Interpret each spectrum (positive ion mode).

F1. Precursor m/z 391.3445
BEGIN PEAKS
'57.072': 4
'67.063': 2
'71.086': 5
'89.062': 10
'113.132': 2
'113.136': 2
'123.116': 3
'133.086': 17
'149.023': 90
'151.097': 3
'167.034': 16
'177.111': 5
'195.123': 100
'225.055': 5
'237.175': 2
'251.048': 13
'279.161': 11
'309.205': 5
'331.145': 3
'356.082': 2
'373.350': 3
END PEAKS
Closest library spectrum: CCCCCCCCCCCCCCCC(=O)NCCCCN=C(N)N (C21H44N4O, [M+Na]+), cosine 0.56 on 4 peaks; too weak to name it. Observed at 157 s.

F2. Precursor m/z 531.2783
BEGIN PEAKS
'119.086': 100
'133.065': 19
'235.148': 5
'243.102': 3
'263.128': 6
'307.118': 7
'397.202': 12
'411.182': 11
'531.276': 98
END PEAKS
Small ions: 119.086 C9H11+. Ranked ion formulas (unconfirmed): C33H39O6+ (98% of fragment height). Observed at 163 s.

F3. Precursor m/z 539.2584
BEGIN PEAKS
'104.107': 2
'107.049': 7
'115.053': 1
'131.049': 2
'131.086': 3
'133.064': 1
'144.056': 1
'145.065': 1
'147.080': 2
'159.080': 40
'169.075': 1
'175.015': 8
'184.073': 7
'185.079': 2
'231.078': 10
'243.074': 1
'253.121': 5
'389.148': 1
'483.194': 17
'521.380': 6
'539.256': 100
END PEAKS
Losses from the precursor: C4H8 to 483.194. Small ions: 131.086 C10H11+. Observed at 179 s.

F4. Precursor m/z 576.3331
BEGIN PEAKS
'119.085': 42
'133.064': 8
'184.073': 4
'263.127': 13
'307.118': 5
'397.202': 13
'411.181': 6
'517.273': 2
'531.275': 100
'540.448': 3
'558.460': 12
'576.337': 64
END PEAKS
Losses from the precursor: C2H7N to 531.275. Small ions: 119.085 C9H11+. Observed at 171 s.

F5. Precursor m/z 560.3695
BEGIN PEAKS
'104.108': 4 (C5H14NO+)
'146.982': 1
'355.320': 2 (C22H43O3+)
'397.297': 1
'413.289': 1
'457.269': 1
'501.295': 35 (C24H47NaO7P+ (C3H9N lost))
'542.467': 2
'560.369': 100 (C27H56NNaO7P+ (precursor))
END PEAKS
C27H56NNaO7P+; most likely C27H56NO7P as [M+Na]+. No structure assigned. Likely class: Glycerophospholipids. Observed at 174 s.

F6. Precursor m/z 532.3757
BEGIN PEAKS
'117.069': 2
'119.085': 100 (C9H11+)
'120.089': 37
'133.064': 17 (C9H9O+)
'134.067': 7
'235.148': 3
'236.151': 3
'243.101': 3
'244.104': 3
'263.129': 5
'264.130': 4
'307.119': 6
'308.122': 4 (C10H24NNaO6P+)
'397.202': 6
'398.206': 11
'411.181': 3
'412.184': 9
'473.301': 22 (C23H47NaO6P+ (C3H9N lost))
'532.374': 25 (C26H56NNaO6P+ (precursor))
END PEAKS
Ion formula probably C26H56NNaO6P+. Another ion of the same compound would help confirm this. Observed at 179 s.

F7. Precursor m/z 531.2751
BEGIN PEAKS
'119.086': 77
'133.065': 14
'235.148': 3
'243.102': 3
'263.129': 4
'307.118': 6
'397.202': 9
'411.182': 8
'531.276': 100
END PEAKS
Small ions: 119.086 C9H11+. Ranked ion formulas (unconfirmed): C33H39O6+ (100% of fragment height). Observed at 184 s.

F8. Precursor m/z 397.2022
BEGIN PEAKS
'85.066': 2
'91.056': 2
'107.087': 3
'111.042': 3
'119.085': 100 (C9H11+)
'133.065': 14 (C9H9O+)
'135.081': 12 (C9H11O+)
'145.100': 3
'159.116': 2
'171.116': 3
'199.109': 3
'207.103': 5 (C12H15O3+)
'217.121': 2
'263.130': 17 (C15H19O4+)
'347.296': 4
'365.300': 7
'379.330': 3
'397.203': 97 (C24H29O5+ (precursor))
END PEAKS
Composition C24H29O5+; not identified further. Observed at 184 s.
Possible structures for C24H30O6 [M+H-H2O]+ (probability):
  Dimethyldibenzylidene sorbitol, Cc1ccc(C2OC3COC(c4ccc(C)c(C)c4)OC3C(C(O)CO)O2)cc1C, p=0.21
  Cc1ccc(C)c(C2OC3COC(c4cc(C)ccc4C)OC3C(C(O)CO)O2)c1, p=0.04
  none of these, p=0.75

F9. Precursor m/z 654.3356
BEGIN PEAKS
'337.025': 4
'393.088': 5 (C15H23O8P2+)
'469.119': 3
'525.182': 16 (C25H35O8P2+)
'581.245': 45 (C29H43O8P2+ (C4H11N lost))
'637.308': 100 (C33H51O8P2+ (NH3 lost))
'654.335': 15 (C33H54NO8P2+ (precursor))
END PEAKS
Tentatively CC(C)(C)c1ccc(OP2(=O)OCC3(CO2)COP(=O)(Oc2ccc(C(C)(C)C)cc2C(C)(C)C)OC3)c(C(C)(C)C)c1 (C33H50O8P2, [M+NH4]+). Observed at 154 s.
Possible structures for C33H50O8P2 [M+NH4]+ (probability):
  CC(C)(C)c1ccc(OP2(=O)OCC3(CO2)COP(=O)(Oc2ccc(C(C)(C)C)cc2C(C)(C)C)OC3)c(C(C)(C)C)c1, p=0.63
  none of these, p=0.37

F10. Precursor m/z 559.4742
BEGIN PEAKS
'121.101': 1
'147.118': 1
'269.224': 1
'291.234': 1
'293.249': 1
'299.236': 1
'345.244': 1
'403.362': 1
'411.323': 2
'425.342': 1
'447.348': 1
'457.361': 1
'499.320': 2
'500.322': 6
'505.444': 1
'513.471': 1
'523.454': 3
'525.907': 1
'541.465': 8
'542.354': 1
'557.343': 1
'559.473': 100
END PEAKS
Ion formula probably C36H63O4+. Observed at 182 s.

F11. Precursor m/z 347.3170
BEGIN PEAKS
'57.073': 9
'89.060': 32
'93.071': 12 (C7H9+)
'98.986': 34
'119.102': 10
'128.114': 7
'133.064': 22
'133.093': 7
'151.096': 100 (C6H15O4+)
'151.151': 4
'176.990': 16
'200.136': 17
'227.058': 5
'239.238': 9
'276.892': 5
'291.236': 21
'294.909': 9
'313.275': 52 (C19H37O3+ (CH6O lost))
'331.284': 17 (C19H39O4+ (CH4 lost))
END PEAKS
Ion formula probably C20H43O4+. Observed at 163 s.
Possible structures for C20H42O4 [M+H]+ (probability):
  2-[2-(2-tetradecoxyethoxy)ethoxy]ethanol, CCCCCCCCCCCCCCOCCOCCOCCO, p=0.30
  2-[2-(2-tetradecan-2-yloxyethoxy)ethoxy]ethanol, CCCCCCCCCCCCC(C)OCCOCCOCCO, p=0.07
  2-[2-(2-tetradecan-7-yloxyethoxy)ethoxy]ethanol, CCCCCCCC(CCCCCC)OCCOCCOCCO, p=0.07
  none of these, p=0.56

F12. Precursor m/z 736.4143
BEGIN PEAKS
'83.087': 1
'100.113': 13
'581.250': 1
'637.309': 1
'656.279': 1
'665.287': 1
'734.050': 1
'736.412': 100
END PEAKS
Small ions: 100.113 C6H14N+. Ranked ion formulas (unconfirmed): C35H62NO15+ (48% of fragment height). Observed at 159 s.

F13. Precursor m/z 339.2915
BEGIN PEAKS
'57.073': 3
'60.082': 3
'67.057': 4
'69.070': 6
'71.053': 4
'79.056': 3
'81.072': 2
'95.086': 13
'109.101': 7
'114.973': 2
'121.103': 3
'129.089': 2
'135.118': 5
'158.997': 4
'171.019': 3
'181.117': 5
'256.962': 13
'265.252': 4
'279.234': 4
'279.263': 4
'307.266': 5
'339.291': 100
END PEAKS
Composition C21H39O3+; not identified further. Observed at 178 s.

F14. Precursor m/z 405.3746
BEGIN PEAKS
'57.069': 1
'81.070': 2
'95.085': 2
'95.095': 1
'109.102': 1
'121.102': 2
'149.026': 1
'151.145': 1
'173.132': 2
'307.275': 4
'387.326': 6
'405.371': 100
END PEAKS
Small ions: 173.132 C13H17+, 121.102 C9H13+, 109.102 C8H13+, 95.085 C7H11+, 81.070 C6H9+, 57.069 C4H9+. Observed at 178 s.

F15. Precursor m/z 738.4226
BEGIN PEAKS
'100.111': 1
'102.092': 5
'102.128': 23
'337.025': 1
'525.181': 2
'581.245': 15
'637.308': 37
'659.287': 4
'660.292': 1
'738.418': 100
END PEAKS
Small ions: 102.128 C6H16N+, 102.092 C5H12NO+. Observed at 159 s.

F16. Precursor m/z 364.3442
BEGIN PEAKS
'89.060': 19
'133.085': 8
'151.096': 100 (C6H15O4+)
'347.317': 21 (C20H43O4+ (NH3 lost))
'364.343': 16 (C20H46NO4+ (precursor))
END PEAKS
[M+NH4]+ of C20H42O4; probably 2-[2-(2-tetradecoxyethoxy)ethoxy]ethanol, CCCCCCCCCCCCCCOCCOCCOCCO or a near isomer. Likely class: Organooxygen compounds. Observed at 163 s.
Possible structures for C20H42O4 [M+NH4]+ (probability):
  2-[2-(2-tetradecoxyethoxy)ethoxy]ethanol, CCCCCCCCCCCCCCOCCOCCOCCO, p=0.72
  none of these, p=0.28

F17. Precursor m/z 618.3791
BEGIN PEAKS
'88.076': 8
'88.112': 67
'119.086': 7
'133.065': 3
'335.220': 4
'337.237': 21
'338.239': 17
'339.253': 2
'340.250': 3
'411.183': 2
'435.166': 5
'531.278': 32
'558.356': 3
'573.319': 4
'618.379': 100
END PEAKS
Small ions: 119.086 C9H11+, 88.112 C5H14N+, 88.076 C4H10NO+. Observed at 185 s.

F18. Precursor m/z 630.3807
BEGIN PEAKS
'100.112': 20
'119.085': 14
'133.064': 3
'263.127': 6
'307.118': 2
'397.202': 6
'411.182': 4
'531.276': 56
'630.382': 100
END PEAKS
Small ions: 119.085 C9H11+, 100.112 C6H14N+. Ranked ion formulas (unconfirmed): C32H57NO9P+ (90% of fragment height); C39H52NO6+ (90% of fragment height). Observed at 172 s.

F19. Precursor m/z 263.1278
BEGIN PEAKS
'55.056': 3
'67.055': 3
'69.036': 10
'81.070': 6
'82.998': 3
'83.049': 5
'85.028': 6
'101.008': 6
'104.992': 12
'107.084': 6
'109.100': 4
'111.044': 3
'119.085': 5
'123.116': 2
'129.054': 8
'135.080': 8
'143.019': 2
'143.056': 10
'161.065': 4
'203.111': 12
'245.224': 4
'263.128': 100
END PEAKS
Ion formula probably C15H19O4+. A better scan would help confirm this. Observed at 180 s.

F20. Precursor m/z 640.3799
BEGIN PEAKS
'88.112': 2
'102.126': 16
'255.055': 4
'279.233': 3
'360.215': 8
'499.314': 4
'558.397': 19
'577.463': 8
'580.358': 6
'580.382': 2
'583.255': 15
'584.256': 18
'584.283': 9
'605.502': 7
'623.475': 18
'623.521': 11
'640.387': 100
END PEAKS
Losses from the precursor: C2H4O2 to 580.358. Small ions: 88.112 C5H14N+. Observed at 182 s.

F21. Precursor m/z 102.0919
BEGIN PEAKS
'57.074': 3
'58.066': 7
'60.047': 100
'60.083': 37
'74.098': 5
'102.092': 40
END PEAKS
Ion formula probably C5H12NO+. Observed at 175 s.

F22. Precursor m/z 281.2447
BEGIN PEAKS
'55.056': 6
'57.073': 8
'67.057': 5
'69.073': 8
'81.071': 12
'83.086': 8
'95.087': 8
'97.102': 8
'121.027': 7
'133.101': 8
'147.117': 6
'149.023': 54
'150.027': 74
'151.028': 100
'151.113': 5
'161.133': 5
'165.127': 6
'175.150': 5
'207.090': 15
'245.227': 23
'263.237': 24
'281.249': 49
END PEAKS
No annotation. Observed at 168 s.

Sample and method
Sample: run type: pooled QC
Study: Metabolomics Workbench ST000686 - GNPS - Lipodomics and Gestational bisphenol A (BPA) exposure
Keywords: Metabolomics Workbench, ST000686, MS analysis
